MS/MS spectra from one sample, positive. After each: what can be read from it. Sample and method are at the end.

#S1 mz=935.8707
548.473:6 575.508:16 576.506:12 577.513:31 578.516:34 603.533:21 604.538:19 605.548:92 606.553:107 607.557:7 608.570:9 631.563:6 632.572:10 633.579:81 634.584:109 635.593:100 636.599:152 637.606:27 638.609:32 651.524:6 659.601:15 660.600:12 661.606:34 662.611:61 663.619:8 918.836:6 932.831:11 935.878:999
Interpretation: Ion formula probably C58H115N2O6+. Another ion of the same compound would help confirm this. It comes off at 11.1 min.

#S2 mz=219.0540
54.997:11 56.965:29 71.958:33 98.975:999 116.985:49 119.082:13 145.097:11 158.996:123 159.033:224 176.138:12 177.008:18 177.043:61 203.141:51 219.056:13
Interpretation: Likely metal adduct ion. It comes off at 11.5 min.

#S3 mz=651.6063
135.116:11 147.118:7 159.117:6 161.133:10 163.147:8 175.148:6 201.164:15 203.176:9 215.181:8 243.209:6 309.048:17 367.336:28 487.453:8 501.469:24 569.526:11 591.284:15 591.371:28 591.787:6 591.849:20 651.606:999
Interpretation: Ion formula probably C45H79O2+. Class: Steroids and steroid derivatives. It comes off at 12.2 min.

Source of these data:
Preparation in this study: Serum lipid extraction.
Study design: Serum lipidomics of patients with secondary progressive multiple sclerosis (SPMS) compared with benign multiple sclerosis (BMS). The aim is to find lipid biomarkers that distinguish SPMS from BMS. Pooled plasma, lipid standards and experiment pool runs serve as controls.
Run type: pooled QC
Method: LC-QTOF positive mode
Title: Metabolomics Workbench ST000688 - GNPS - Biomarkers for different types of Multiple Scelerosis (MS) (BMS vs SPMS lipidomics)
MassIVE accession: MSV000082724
